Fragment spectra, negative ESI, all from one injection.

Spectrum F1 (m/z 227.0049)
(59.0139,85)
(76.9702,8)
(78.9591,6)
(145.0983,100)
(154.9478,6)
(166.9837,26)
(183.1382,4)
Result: Losses from the precursor: C2H4O2 to 166.9837. Eluted at 543 s. Collision energy 77.

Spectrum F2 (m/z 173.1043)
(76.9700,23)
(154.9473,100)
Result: Ion formula probably C6H13N4O2-. A better scan would help confirm this. Much of the strong signal is not assigned to this ion. The spectrum may be mixed. Eluted at 543 s. Collision energy 77.

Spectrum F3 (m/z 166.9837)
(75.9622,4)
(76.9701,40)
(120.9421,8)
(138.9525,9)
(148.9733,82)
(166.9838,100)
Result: Likely inorganic or metal-containing ion. Eluted at 544 s. Collision energy 77.

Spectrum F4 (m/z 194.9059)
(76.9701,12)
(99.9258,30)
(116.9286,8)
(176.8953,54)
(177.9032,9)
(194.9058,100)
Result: Likely inorganic or metal-containing ion. Eluted at 543 s. Collision energy 77.

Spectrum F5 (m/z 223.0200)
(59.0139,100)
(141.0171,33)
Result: Reads as salt cluster ion (C6H9O6Na2-). A better scan would help confirm this. Eluted at 544 s. Collision energy 77.

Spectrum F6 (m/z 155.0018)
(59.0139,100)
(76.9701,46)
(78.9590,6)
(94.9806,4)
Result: Likely inorganic or metal-containing ion. A better scan would help confirm this. Eluted at 543 s. Collision energy 77.

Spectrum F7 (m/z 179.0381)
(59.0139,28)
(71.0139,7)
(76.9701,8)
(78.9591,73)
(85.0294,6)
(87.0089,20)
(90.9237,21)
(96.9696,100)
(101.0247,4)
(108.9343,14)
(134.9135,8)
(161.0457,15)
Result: Low-mass fragments fit 87.0089 C3H3O3-, 85.0294 C4H5O2-, 71.0139 C3H3O2-, 59.0139 C2H3O2-. The spectrum may be mixed. Eluted at 540 s. Collision energy 77.

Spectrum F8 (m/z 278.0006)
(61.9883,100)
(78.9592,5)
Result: Formula candidates: C7H9N3O5PS- (77% of fragment height). Eluted at 542 s. Collision energy 77.

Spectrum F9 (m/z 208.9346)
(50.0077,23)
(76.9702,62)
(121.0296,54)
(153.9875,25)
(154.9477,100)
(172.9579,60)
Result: Likely inorganic or metal-containing ion. Eluted at 540 s. Collision energy 77.

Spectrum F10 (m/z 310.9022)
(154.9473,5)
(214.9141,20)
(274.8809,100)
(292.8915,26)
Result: Likely inorganic or metal-containing ion. Eluted at 543 s. Collision energy 77.

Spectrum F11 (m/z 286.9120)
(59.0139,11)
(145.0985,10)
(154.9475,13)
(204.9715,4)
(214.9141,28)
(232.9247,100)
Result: Likely inorganic or metal-containing ion. A better scan would help confirm this. Eluted at 541 s. Collision energy 77.

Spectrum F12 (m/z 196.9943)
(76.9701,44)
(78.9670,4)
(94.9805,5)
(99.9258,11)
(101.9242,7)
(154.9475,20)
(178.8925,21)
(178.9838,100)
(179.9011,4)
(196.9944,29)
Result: Likely inorganic or metal-containing ion. Eluted at 543 s. Collision energy 77.

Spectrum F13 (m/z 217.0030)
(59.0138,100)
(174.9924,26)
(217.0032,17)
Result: Losses from the precursor: C2H2O to 174.9924. Low-mass fragments fit 59.0138 C2H3O2-. Formula candidates: C4H11O6P2- (63% of fragment height). Eluted at 542 s. Collision energy 77.

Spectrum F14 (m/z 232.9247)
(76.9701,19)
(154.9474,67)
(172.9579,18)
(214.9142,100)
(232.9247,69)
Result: Likely inorganic or metal-containing ion. The spectrum may be mixed. Eluted at 542 s. Collision energy 77.

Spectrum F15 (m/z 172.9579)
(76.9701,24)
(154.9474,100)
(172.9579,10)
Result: Likely inorganic or metal-containing ion. Eluted at 543 s. Collision energy 77.

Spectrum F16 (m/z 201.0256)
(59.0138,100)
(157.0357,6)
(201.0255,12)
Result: Formula candidates: C5H13O4S2- (59% of fragment height). Eluted at 540 s. Collision energy 77.

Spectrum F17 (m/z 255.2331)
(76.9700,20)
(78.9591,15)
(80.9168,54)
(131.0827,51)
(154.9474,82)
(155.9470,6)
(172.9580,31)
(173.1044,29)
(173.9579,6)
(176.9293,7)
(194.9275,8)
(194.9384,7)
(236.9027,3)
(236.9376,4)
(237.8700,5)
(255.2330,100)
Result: Ion formula C16H31O2-; adduct and structure open. Much of the strong signal is not assigned to this ion. The spectrum may be mixed. Eluted at 539 s. Collision energy 77.

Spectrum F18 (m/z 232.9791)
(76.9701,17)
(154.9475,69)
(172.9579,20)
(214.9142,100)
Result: Likely inorganic or metal-containing ion. Eluted at 541 s. Collision energy 77.

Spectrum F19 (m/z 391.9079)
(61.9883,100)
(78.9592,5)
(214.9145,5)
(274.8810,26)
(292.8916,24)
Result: Likely inorganic or metal-containing ion. Eluted at 540 s. Collision energy 77.

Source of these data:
Organism or sample type: Mus musculus
Acquired on: Thermo orbitrap exploris 240
Preparation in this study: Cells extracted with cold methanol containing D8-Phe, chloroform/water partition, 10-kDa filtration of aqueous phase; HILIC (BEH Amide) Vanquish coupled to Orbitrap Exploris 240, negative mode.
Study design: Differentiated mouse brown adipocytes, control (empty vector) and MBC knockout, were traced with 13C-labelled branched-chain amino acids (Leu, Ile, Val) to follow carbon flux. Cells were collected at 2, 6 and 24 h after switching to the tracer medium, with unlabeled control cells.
Run details: material: differentiated brown adipocytes; time: 6 h; treatment: 13C-labelled BCAA (Leu, Ile, Val) tracer; genotype: control (empty vector)
Data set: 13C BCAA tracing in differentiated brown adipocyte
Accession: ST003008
